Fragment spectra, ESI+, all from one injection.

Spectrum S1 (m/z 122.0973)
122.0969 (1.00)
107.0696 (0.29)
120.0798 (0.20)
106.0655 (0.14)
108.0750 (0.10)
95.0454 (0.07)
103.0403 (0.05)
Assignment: Small ions: 106.0655 C7H8N+. RT = 0.5 min

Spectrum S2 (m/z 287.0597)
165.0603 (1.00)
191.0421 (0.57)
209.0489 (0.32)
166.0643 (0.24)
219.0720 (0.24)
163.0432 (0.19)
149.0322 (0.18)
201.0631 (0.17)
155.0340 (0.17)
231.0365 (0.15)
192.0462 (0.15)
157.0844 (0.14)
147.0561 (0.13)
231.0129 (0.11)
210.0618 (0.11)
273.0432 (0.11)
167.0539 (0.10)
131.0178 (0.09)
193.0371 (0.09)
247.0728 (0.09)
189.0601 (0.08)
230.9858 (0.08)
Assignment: Unassigned. RT = 0.7 min

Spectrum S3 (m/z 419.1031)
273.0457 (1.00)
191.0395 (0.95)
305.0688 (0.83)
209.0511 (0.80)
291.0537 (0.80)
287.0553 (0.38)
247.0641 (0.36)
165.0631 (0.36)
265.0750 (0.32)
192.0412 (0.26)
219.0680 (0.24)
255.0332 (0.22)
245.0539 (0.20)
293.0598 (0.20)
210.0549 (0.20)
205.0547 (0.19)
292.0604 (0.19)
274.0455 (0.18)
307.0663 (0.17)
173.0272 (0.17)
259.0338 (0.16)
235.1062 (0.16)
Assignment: Precursor loses C6H10O4 to 273.0457. Ranked ion formulas (unconfirmed): C14H19N4O11+, score 0.12. RT = 0.7 min

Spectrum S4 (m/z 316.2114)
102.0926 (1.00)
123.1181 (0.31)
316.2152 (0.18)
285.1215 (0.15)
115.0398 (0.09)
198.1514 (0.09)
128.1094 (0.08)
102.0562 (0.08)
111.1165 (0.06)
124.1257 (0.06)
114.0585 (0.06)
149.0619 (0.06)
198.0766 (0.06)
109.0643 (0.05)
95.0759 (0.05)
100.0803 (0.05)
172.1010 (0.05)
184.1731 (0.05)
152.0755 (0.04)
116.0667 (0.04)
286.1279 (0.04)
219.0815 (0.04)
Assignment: Ion formula probably C16H30NO5+. This spectrum alone may not be enough to confirm it. Estimated probability 0.61. RT = 2.5 min.
Annotated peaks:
  123.1181 C9H15+ (C7H15NO5 lost)
  115.0398 C5H7O3+
  111.1165 C8H15+
  109.0643 C7H9O+
  102.0926 C5H12NO+
  102.0562 C4H8NO2+

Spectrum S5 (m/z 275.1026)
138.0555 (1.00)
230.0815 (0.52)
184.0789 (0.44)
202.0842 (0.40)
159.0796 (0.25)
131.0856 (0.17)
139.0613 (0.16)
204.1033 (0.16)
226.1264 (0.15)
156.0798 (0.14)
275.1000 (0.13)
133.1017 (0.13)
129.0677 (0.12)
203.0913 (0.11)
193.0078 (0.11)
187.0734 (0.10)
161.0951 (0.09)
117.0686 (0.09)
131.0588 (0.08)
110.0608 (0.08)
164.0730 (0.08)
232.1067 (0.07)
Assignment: Possibly a dimer of the ion at 138.0555. Precursor loses CH3NO to 230.0815. Small ions: 133.1017 C10H13+, 131.0856 C10H11+, 110.0608 C6H8NO+. RT = 3.0 min

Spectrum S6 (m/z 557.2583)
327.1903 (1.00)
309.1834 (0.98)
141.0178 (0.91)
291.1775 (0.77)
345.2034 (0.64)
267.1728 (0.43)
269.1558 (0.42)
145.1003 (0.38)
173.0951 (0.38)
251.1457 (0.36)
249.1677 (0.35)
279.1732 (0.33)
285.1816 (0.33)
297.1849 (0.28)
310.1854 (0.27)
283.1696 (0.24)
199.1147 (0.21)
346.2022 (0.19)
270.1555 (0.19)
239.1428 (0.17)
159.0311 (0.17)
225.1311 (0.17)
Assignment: Ion formula probably C27H41O12+. Estimated probability 0.80. RT = 3.2 min.
Annotated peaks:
  345.2034 C21H29O4+
  297.1849 C20H25O2+
  291.1775 C14H27O6+
  283.1696 C19H23O2+
  279.1732 C20H23O+
  267.1728 C19H23O+
  249.1677 C12H25O5+
  239.1428 C17H19O+
  225.1311 C9H21O6+
  173.0951 C12H13O+
  145.1003 C11H13+
  141.0178 C6H5O4+

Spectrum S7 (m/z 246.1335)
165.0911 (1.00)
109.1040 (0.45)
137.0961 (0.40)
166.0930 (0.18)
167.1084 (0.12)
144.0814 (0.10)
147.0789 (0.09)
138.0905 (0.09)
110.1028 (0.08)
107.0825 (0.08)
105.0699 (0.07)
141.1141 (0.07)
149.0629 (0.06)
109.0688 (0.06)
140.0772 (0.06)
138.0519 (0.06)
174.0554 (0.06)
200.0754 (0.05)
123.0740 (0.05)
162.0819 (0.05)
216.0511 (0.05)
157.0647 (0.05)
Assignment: Ion formula probably C11H20NO5+. Estimated probability 0.79. RT = 3.4 min.
Annotated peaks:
  165.0911 C10H13O2+ (CH7NO3 lost)
  157.0647 C11H9O+ (H11NO4 lost)
  147.0789 C10H11O+ (CH9NO4 lost)
  144.0814 C10H10N+ (CH10O5 lost)
  138.0905 C8H12NO+ (C3H8O4 lost)
  137.0961 C9H13O+ (C2H7NO4 lost)
  105.0699 C8H9+ (C3H11NO5 lost)

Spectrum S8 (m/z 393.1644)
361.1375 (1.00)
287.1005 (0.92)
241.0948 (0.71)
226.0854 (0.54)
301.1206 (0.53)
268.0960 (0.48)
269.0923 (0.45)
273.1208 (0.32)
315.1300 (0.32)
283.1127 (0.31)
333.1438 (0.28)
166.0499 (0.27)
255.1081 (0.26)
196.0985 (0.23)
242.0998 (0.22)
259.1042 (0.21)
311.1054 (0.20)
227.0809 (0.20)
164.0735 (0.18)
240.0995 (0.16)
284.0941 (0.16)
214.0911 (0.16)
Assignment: Precursor loses CH4O to 361.1375, C2H4O2 to 333.1438. RT = 3.5 min

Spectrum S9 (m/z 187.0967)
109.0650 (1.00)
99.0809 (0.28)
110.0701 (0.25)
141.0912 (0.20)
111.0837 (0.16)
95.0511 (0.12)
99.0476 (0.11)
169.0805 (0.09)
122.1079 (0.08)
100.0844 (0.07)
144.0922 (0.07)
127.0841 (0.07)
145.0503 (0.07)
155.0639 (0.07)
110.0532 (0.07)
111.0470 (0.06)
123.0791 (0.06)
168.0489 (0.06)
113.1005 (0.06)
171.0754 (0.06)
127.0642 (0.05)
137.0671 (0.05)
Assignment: Likely formula C9H14O4 ([M+H]+, ion C9H15O4+). Estimated probability 0.87. RT = 3.5 min.
Annotated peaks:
  145.0503 C6H9O4+ (C3H6 lost)
  141.0912 C8H13O2+ (CH2O2 lost)
  123.0791 C8H11O+ (CH2O2 + H2O lost)
  109.0650 C7H9O+ (C2H6O3 lost)
  99.0809 C6H11O+ (C3H4O3 lost)

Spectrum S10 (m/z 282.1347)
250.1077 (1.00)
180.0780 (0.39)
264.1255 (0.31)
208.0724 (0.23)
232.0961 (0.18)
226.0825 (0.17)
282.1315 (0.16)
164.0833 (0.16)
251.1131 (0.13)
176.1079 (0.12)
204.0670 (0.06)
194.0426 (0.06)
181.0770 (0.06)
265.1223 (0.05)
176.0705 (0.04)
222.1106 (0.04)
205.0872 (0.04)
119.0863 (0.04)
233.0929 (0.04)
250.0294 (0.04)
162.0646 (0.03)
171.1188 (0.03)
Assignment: Precursor loses H2O to 264.1255, CH4O to 250.1077. RT = 4.2 min

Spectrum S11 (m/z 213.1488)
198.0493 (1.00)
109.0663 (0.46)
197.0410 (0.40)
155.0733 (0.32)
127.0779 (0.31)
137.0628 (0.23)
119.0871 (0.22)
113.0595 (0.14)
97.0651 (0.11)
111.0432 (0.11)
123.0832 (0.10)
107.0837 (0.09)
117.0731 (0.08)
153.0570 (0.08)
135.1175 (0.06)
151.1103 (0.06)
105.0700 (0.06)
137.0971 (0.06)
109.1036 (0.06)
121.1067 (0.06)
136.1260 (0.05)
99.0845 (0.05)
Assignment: Small ions: 137.0971 C9H13O+, 135.1175 C10H15+. RT = 4.2 min

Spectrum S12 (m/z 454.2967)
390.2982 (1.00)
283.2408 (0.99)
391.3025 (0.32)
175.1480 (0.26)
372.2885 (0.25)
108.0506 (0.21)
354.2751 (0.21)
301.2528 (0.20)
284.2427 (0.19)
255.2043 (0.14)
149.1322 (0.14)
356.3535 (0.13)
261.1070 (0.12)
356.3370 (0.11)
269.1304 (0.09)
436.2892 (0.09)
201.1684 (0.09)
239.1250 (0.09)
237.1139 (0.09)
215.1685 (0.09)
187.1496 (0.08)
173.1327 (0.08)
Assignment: Small ions: 173.1327 C13H17+, 149.1322 C11H17+. RT = 4.4 min

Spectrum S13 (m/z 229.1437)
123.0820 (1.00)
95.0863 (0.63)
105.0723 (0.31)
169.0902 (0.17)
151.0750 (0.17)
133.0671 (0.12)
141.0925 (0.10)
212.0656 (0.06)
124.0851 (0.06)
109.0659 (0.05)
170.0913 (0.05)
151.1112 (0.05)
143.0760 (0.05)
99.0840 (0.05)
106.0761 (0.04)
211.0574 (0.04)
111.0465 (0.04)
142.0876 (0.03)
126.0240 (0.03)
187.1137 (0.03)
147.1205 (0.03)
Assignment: Ion formula probably C12H21O4+. Some main peaks are unassigned, so the spectrum may be mixed. RT = 4.5 min

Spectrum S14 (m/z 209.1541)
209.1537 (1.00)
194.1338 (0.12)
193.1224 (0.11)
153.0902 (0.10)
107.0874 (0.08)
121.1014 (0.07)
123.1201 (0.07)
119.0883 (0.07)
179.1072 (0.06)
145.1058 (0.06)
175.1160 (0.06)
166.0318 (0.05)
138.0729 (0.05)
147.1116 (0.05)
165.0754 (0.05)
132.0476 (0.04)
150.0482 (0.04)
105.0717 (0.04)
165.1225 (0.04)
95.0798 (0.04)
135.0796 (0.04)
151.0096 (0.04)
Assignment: Ion formula probably C13H21O2+. RT = 4.7 min

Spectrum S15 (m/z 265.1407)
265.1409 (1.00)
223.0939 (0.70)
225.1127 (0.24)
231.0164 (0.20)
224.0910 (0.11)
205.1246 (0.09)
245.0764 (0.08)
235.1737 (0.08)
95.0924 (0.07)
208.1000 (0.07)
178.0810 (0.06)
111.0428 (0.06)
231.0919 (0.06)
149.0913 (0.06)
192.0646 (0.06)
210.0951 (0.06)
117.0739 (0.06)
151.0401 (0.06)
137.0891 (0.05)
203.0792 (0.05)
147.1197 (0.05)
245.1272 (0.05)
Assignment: Ion formula probably C13H22NaO4+. RT = 4.9 min

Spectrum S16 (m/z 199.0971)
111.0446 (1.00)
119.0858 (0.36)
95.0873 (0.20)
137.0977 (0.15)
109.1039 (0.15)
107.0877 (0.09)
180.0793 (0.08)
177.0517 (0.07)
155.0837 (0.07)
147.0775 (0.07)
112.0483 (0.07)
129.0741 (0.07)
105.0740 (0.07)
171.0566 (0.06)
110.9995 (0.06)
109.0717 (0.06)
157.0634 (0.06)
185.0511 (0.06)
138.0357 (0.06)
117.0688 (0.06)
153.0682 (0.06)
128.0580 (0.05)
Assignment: Ion formula probably C10H15O4+. Estimated probability 0.67. RT = 4.9 min.
Annotated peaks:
  119.0858 C9H11+ (CH4O4 lost)
  117.0688 C9H9+ (CH6O4 lost)
  111.0446 C6H7O2+ (C4H8O2 lost)

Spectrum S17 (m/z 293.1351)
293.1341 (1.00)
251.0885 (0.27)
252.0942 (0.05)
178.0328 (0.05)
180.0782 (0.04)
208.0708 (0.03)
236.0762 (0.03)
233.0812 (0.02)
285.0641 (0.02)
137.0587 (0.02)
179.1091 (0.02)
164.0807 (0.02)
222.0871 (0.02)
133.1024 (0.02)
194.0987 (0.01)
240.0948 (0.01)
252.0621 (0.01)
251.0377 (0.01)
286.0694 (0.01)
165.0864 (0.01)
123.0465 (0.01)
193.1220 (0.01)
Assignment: Precursor loses C3H6 to 251.0885. Ranked ion formulas (unconfirmed): C12H25N2O2S2+, score 0.09. RT = 4.9 min

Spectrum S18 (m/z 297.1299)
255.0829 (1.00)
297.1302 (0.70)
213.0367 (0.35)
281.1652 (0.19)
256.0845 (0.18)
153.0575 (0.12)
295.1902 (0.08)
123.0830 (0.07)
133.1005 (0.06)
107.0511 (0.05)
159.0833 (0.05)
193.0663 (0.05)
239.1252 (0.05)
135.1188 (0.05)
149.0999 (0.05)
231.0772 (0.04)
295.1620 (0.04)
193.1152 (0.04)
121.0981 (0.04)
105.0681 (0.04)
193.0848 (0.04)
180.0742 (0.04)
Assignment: [M+H]+ of C19H20OS; a weak lead is 2,4-di(propan-2-yl)thioxanthen-9-one, CC(C)c1cc(C(C)C)c2sc3ccccc3c(=O)c2c1 or something close to it. Estimated probability 0.50. RT = 5.0 min.
Annotated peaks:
  297.1302 precursor
  255.0829 C16H15OS+ (C3H6 lost)
  213.0367 C13H9OS+ (C6H12 lost)
  159.0833 C8H15OS+ (C11H6 lost)
  133.1005 C10H13+ (C9H8OS lost)
  107.0511 C4H11OS+ (C15H10 lost)
Possible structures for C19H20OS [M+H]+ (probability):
  2,4-di(propan-2-yl)thioxanthen-9-one, CC(C)c1cc(C(C)C)c2sc3ccccc3c(=O)c2c1: 0.40
  1,2-di(propan-2-yl)thioxanthen-9-one, CC(C)c1ccc2sc3ccccc3c(=O)c2c1C(C)C: 0.03
  something else: 0.57

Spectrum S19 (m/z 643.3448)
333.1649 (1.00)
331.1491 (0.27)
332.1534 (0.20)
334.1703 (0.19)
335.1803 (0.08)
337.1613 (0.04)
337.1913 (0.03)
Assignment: Likely formula C17H26O5 ([2M+Na]+, ion C34H52NaO10+). This ion alone may not settle the call. Estimated probability 0.81. RT = 5.0 min

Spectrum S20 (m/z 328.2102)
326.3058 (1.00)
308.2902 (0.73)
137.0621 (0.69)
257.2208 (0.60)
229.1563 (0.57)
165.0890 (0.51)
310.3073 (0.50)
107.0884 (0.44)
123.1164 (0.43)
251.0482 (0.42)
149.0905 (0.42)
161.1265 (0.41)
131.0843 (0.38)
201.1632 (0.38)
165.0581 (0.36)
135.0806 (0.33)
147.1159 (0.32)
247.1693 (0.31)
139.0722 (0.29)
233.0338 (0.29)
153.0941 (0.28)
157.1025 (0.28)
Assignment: Ion formula probably C17H30NO5+. This ion alone may not settle the call. Some main peaks are unassigned, so the spectrum may be mixed. RT = 5.0 min

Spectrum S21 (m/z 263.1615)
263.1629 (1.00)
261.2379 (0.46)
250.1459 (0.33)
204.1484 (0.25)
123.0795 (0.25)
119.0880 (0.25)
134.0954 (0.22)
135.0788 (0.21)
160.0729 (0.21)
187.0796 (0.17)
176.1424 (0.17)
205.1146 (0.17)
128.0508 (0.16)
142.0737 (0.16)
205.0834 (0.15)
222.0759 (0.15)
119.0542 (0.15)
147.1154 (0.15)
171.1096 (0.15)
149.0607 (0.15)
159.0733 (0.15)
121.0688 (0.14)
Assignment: Ion formula probably C16H23O3+. A better scan would help confirm this. RT = 5.1 min

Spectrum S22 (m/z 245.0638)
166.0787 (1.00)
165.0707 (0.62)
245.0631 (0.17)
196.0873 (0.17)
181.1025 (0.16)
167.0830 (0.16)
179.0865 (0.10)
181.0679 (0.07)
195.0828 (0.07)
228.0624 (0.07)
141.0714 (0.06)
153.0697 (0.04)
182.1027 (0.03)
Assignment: Ion formula probably C14H13O2S+. Estimated probability 0.68. RT = 5.2 min.
Annotated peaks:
  245.0631 precursor
  181.1025 C14H13+ (O2S lost)
  179.0865 C14H11+ (H2O2S lost)
  165.0707 C13H9+ (CH4O2S lost)
  153.0697 C12H9+ (C2H4O2S lost)

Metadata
Source given for the study: animalia
Instrument: maXis
Preparation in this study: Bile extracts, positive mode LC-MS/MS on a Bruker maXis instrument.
Method: positive mode LC-MS/MS, maXis
Material: bile
Data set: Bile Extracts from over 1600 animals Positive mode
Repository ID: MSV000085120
